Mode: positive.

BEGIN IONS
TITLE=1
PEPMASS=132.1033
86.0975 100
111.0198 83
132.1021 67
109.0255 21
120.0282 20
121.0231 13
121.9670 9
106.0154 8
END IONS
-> Mass differences fit CH2O2 to 86.0975. No formula scored well. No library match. Elutes at 594 s.

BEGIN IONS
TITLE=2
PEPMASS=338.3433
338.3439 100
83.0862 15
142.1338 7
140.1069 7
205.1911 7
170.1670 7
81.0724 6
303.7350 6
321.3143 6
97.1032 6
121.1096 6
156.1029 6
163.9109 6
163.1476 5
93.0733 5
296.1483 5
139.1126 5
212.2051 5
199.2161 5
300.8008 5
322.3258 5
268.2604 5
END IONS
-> Best ion formula, uncertain: C22H44NO+. Elutes at 558 s.

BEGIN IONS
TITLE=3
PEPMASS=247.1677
124.0871 100 C6H10N3+
247.1687 36 C12H19N6+ (precursor)
165.1206 12
125.0930 10
147.0823 9
148.0870 9 C8H10N3+ (C4H9N3 lost)
189.1080 9
206.1413 8 C10H16N5+ (C2H3N lost)
125.0780 7
119.0858 6
198.9859 6
163.9101 5
150.1473 4
END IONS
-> Best ion formula, uncertain: C12H19N6+. This scan alone may not settle the call. Confidence 0.70. Elutes at 601 s.

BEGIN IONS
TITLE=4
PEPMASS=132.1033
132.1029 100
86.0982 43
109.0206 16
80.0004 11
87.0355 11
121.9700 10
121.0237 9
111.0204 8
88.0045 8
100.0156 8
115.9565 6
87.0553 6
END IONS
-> Mass differences fit CH2O2 to 86.0982. No formula scored well. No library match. Elutes at 625 s.

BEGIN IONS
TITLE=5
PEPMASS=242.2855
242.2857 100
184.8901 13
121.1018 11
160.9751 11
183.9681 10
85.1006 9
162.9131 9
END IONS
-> Best ion formula, uncertain: C16H36N+. This scan alone may not settle the call. Elutes at 530 s.

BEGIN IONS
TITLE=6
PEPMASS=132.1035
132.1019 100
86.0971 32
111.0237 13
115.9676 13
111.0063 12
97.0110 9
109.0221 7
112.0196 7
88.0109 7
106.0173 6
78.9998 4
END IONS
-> Mass differences fit CH2O2 to 86.0971. No formula scored well. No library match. Elutes at 561 s.

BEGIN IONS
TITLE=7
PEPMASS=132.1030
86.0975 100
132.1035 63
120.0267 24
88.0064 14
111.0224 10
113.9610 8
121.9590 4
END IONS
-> Mass differences fit CH2O2 to 86.0975. No formula scored well. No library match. Elutes at 432 s.

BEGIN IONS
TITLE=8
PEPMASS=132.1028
86.0972 100 C5H12N+ (CH2O2 lost)
132.1006 69 C6H14NO2+ (precursor)
112.0211 15
109.0185 10
120.0246 9
114.9681 6
121.9697 6
END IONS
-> Best ion formula, uncertain: C6H14NO2+. This scan alone may not settle the call. Confidence 0.51. Elutes at 498 s.
Structure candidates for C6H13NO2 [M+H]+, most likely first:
Leucine, CC(C)CC(N)C(=O)O: 0.28
Isoleucine, CCC(C)C(N)C(=O)O: 0.04
something else: 0.68

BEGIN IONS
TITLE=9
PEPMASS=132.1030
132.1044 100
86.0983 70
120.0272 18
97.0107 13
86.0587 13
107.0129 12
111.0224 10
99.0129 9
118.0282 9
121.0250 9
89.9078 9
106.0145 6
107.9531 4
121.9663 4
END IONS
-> Mass differences fit CH2O2 to 86.0983. No formula scored well. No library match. Elutes at 530 s.

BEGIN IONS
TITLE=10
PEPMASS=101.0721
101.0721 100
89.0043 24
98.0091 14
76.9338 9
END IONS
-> Best ion formula, uncertain: C4H9N2O+. Elutes at 630 s.

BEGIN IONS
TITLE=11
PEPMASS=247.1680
124.0870 100 C6H10N3+
247.1689 35 C12H19N6+ (precursor)
125.0896 16
165.1133 10 C8H13N4+ (C4H6N2 lost)
205.1165 8
212.8873 8
206.9730 7
179.1199 7
237.9155 7
228.9472 5
168.0254 5
86.9394 4
142.9804 4
END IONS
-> Best ion formula, uncertain: C12H19N6+. This scan alone may not settle the call. Confidence 0.83. Elutes at 643 s.

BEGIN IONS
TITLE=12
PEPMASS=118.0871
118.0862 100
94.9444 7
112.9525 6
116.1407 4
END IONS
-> Best ion formula, uncertain: C5H12NO2+. This scan alone may not settle the call. Elutes at 429 s.

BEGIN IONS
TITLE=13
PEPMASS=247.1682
124.0872 100 C6H10N3+
125.0922 38
247.1670 23 C12H19N6+ (precursor)
230.1399 23 C12H16N5+ (NH3 lost)
83.0625 11
163.9088 11
80.9480 9
166.1171 9
165.1151 8
154.9974 6
END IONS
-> Best ion formula, uncertain: C12H19N6+. This scan alone may not settle the call. Confidence 0.80. Elutes at 623 s.

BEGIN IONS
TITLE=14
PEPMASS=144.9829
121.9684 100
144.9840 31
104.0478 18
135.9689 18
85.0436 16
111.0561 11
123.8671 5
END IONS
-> Best ion formula, uncertain: C5H2N2NaS+. This scan alone may not settle the call. Some main peaks are unassigned, so the spectrum may be mixed. Elutes at 522 s.

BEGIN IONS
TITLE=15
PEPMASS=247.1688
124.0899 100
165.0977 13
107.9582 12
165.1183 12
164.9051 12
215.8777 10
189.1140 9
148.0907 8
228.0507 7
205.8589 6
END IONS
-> Best ion formula, uncertain: C16H23O2+. The call may need more than this one scan. Some main peaks are unassigned, so the spectrum may be mixed. Elutes at 608 s.

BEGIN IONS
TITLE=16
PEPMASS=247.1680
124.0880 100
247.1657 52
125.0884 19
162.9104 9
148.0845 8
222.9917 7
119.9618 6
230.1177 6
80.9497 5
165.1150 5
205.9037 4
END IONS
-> Best ion formula, uncertain: C12H19N6+. This scan alone may not settle the call. Elutes at 644 s.

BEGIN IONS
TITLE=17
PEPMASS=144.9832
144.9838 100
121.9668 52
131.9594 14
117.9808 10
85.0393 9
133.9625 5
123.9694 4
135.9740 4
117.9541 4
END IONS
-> Best ion formula, uncertain: C5H2N2NaS+. This scan alone may not settle the call. Elutes at 617 s.

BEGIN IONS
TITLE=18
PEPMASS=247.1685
124.0881 100
221.1514 42 C14H21O2+ (C2H2 lost)
208.0030 9
218.8652 9
221.2195 8
225.9095 7
233.1622 7
205.0095 5
END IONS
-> Best ion formula, uncertain: C16H23O2+. Confidence 0.64. Elutes at 484 s.

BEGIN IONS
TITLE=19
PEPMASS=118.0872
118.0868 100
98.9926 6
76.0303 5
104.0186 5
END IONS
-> Best ion formula, uncertain: C5H12NO2+. This scan alone may not settle the call. Elutes at 461 s.

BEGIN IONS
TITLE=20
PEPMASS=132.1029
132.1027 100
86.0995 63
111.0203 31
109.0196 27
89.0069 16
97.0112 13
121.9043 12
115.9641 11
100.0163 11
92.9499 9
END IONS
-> Best ion formula, uncertain: C6H14NO2+. This scan alone may not settle the call. Elutes at 623 s.

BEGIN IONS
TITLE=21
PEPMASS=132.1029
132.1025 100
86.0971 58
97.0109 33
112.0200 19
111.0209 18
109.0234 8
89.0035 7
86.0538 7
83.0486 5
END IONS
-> Best ion formula, uncertain: C6H14NO2+. This scan alone may not settle the call. Elutes at 497 s.

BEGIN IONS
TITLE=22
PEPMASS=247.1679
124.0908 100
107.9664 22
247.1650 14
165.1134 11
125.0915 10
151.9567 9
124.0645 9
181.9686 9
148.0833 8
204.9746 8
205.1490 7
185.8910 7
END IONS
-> Best ion formula, uncertain: C12H19N6+. This scan alone may not settle the call. Some main peaks are unassigned, so the spectrum may be mixed. Elutes at 637 s.

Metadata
Mass spectrometer: maXis
Study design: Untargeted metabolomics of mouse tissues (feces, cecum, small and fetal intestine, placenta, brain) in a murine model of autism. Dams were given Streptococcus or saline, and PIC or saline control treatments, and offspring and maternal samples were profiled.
Run type: pooled QC
Study: CalTech murine model autism study
Accession: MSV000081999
